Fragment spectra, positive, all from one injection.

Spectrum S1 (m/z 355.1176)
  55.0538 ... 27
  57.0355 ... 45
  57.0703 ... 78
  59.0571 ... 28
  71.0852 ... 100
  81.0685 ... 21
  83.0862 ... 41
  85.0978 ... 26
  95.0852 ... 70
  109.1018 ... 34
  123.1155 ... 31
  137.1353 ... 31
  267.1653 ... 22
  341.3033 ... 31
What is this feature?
Ion formula probably C20H19O6+. Observed at 27.1 min.

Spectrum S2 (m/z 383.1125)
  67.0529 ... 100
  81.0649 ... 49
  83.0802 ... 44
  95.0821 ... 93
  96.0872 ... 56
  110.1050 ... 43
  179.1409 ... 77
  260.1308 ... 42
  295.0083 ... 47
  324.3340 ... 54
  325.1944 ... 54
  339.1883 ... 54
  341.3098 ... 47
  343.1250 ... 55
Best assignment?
Unknown. Observed at 27.1 min.

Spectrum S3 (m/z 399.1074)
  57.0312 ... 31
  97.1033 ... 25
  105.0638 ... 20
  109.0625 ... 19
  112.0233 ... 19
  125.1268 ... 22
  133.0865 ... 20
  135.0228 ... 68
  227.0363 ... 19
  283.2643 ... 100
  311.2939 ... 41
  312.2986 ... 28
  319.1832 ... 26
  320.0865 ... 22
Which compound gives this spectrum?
Small ions: 133.0865 C6H13O3+. Possible markers: 133.0865 (polyethylene glycol unit). Observed at 27.1 min.

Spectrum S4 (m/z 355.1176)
  55.0517 ... 12
  57.0347 ... 13
  57.0690 ... 100 "C4H9+"
  69.0676 ... 14
  71.0846 ... 64 "C5H11+"
  75.0415 ... 12
  81.0691 ... 24 "C6H9+"
  83.0850 ... 32 "C6H11+"
  85.1033 ... 27
  95.0869 ... 44
  97.1034 ... 13
  109.1009 ... 29 "C8H13+"
  123.1087 ... 14
  341.3062 ... 19
What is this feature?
Ion formula probably C20H19O6+. Observed at 27.1 min.

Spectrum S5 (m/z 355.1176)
  57.0699 ... 100 "C4H9+"
  67.0547 ... 25 "C5H7+"
  69.0690 ... 37 "C5H9+"
  71.0844 ... 46 "C5H11+"
  81.0697 ... 38 "C6H9+"
  83.0850 ... 21 "C6H11+"
  85.0998 ... 25
  95.0868 ... 45
  97.1022 ... 22
  109.1018 ... 52 "C8H13+"
  123.0766 ... 14
  141.1237 ... 18
  254.8770 ... 10
  341.3018 ... 31
What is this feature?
Ion formula probably C20H19O6+. Observed at 27.2 min.

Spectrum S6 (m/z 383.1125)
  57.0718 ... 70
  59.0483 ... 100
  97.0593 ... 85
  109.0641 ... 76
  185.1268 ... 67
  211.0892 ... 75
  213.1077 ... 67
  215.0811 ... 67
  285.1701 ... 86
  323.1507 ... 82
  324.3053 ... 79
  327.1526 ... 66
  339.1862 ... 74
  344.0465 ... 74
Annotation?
Ion formula probably C21H19O7+. Much of the strong signal is not assigned to this ion. Observed at 27.2 min.

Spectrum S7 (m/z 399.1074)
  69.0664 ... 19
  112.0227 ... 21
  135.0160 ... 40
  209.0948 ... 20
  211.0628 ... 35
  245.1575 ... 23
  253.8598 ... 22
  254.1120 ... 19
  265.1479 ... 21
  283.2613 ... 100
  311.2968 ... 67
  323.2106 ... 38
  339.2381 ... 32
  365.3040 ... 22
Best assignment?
No annotation. Observed at 27.2 min.

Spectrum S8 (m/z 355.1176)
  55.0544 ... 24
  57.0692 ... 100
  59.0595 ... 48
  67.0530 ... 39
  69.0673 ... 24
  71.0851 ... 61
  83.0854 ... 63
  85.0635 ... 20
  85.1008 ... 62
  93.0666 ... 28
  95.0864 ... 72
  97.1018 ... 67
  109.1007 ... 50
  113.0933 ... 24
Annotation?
Ion formula probably C20H19O6+. This scan alone may not settle the call. Observed at 27.2 min.

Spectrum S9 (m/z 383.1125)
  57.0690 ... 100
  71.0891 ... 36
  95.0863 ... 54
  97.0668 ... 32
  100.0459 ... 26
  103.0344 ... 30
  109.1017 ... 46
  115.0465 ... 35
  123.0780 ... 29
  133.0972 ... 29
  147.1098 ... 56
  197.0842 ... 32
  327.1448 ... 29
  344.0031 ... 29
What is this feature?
Ion formula probably C21H19O7+. Much of the strong signal is not assigned to this ion. Observed at 27.3 min.

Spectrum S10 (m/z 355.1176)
  57.0702 ... 100 "C4H9+"
  67.0540 ... 13 "C5H7+"
  69.0695 ... 20 "C5H9+"
  71.0861 ... 58 "C5H11+"
  81.0686 ... 19
  83.0830 ... 31
  85.0998 ... 42
  95.0860 ... 45 "C7H11+"
  97.0993 ... 24
  123.0808 ... 14 "C8H11O+"
  157.0307 ... 13
  177.0907 ... 13 "C11H13O2+"
  220.9332 ... 12
  341.3009 ... 29
What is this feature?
Ion formula probably C20H19O6+. Observed at 27.3 min.

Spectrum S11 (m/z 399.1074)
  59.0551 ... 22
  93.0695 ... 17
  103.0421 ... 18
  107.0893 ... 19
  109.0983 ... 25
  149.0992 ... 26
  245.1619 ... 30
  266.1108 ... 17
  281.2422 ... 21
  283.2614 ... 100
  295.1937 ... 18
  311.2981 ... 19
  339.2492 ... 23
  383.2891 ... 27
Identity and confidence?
Small ions: 93.0695 C7H9+. Observed at 27.3 min.

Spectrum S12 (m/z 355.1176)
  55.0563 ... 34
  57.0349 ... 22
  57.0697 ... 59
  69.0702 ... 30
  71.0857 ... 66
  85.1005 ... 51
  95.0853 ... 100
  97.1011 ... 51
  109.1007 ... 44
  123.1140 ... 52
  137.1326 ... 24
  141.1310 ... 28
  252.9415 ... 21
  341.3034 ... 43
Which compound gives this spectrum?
Ion formula probably C20H19O6+. Much of the strong signal is not assigned to this ion. Observed at 27.4 min.

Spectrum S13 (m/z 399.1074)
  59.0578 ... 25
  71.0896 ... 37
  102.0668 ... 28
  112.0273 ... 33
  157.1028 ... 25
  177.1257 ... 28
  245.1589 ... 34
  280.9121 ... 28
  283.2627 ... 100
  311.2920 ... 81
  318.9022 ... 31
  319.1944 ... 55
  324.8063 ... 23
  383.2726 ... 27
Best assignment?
No annotation. Observed at 27.4 min.

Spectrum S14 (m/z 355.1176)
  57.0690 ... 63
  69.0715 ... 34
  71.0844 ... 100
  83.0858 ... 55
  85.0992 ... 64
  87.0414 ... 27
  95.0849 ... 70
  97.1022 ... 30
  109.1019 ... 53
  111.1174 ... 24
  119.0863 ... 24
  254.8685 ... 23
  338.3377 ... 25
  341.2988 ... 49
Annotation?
Ion formula probably C20H19O6+. Much of the strong signal is not assigned to this ion. Observed at 27.5 min.

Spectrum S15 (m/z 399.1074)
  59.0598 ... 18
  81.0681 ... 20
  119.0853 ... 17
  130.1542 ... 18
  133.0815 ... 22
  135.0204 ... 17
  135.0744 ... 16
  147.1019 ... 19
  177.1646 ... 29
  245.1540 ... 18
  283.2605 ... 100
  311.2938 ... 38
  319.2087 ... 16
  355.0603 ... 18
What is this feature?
Small ions: 147.1019 C7H15O3+, 119.0853 C9H11+, 59.0598 C2H7N2+. Observed at 27.5 min.

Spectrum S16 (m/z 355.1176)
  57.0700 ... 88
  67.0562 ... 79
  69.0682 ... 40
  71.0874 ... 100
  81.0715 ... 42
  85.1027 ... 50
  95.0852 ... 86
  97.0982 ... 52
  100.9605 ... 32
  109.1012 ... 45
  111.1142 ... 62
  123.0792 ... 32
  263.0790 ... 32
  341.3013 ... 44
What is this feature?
Small ions: 109.1012 C8H13+, 95.0852 C7H11+, 57.0700 C4H9+. Observed at 27.5 min.

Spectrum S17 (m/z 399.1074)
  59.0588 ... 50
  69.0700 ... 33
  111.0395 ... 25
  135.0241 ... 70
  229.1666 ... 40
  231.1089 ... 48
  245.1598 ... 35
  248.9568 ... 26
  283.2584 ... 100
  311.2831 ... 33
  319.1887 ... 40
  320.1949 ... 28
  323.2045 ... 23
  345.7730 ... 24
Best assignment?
Small ions: 69.0700 C5H9+. Observed at 27.6 min.

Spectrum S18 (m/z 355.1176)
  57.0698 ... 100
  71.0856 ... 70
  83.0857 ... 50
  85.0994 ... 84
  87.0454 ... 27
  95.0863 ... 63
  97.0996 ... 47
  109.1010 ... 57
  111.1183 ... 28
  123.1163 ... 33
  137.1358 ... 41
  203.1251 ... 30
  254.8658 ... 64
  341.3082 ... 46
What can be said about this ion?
Small ions: 123.1163 C9H15+, 109.1010 C8H13+, 95.0863 C7H11+, 83.0857 C6H11+, 71.0856 C5H11+, 57.0698 C4H9+. Observed at 27.6 min.

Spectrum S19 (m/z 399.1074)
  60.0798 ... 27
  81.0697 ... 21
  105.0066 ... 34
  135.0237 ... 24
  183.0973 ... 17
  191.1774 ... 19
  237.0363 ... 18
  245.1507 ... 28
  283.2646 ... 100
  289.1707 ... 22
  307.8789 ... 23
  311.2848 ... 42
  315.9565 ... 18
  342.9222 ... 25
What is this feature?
Small ions: 81.0697 C6H9+, 60.0798 C3H10N+. Observed at 27.6 min.

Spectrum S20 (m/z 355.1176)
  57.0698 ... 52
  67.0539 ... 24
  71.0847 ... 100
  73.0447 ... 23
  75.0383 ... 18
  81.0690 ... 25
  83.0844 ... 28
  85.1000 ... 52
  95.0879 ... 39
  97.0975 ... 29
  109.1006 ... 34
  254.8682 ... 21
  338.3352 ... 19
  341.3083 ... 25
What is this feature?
Ion formula probably C20H19O6+. Observed at 27.7 min.

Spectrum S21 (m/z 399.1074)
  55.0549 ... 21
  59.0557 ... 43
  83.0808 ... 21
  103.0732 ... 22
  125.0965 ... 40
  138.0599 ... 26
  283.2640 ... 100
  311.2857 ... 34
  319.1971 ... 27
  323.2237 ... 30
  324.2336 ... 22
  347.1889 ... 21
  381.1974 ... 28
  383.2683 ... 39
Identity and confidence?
Small ions: 125.0965 C8H13O+, 55.0549 C4H7+. Observed at 27.7 min.

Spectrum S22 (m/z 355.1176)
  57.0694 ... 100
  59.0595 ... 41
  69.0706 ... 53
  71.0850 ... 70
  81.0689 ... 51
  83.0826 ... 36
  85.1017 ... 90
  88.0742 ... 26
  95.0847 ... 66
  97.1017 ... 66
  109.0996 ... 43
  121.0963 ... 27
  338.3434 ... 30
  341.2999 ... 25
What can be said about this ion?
Ion formula probably C20H19O6+. Observed at 27.7 min.

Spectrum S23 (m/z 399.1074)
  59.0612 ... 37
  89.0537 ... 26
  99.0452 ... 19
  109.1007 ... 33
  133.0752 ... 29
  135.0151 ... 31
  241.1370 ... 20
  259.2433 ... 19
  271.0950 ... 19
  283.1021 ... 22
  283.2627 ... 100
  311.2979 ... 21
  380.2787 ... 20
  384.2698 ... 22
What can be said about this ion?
Small ions: 133.0752 C8H9N2+, 109.1007 C8H13+, 59.0612 C2H7N2+. Observed at 27.8 min.

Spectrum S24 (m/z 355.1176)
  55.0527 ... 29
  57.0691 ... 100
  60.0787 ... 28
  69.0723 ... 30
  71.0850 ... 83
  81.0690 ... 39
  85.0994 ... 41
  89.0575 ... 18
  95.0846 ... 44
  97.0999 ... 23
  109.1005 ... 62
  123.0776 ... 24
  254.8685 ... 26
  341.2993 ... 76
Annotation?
Ion formula probably C20H19O6+. Much of the strong signal is not assigned to this ion. Observed at 27.8 min.

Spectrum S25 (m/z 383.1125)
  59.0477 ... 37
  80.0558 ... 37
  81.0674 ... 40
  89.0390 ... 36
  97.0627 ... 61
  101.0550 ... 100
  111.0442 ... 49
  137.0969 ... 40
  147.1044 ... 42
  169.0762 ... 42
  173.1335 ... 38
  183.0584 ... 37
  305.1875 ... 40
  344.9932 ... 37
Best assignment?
Small ions: 111.0442 C6H7O2+, 89.0390 C7H5+. Observed at 27.8 min.

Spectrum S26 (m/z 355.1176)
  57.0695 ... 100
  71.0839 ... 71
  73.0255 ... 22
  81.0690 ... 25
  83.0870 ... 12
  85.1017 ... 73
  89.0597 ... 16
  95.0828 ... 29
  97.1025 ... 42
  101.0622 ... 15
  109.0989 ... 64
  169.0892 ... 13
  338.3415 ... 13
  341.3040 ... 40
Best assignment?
Small ions: 89.0597 C4H9O2+, 85.1017 C6H13+, 81.0690 C6H9+, 57.0695 C4H9+. Possible markers: 89.0597 (polyethylene glycol unit). Observed at 27.8 min.

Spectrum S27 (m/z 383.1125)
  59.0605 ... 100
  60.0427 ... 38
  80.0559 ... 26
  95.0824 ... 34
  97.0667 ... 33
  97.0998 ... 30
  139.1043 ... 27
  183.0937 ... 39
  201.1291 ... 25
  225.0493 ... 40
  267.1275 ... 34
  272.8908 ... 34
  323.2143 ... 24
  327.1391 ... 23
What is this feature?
Small ions: 59.0605 C2H7N2+. Observed at 27.9 min.

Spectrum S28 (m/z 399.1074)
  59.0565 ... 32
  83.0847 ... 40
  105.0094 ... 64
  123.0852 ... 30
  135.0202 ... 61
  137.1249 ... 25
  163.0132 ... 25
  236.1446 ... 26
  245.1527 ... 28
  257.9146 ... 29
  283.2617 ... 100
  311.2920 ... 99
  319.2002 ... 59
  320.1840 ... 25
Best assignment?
Small ions: 83.0847 C6H11+. Observed at 27.9 min.

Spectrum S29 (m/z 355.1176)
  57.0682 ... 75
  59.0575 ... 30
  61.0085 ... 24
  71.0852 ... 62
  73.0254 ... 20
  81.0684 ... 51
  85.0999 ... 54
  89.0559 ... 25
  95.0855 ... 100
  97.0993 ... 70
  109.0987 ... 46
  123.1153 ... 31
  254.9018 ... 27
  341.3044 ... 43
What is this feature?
Small ions: 95.0855 C7H11+, 71.0852 C5H11+. Observed at 28.0 min.

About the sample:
Source: Homo sapiens
Acquired on: 6520 Quadrupole Time-of-Flight LC/MS
Study design: In vitro metabolism of curcumin by human liver microsomes, analysed by LC-MS to detect curcumin metabolites.
Preparation in this study: Curcumin incubated with human liver microsomes in vitro; analysed by LC-QTOF MS on an Agilent 6520.
Treatment: curcumin
Setting: in vitro incubation
Material: human liver microsomes
Data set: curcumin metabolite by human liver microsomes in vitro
Tags: curcumin, metabolite
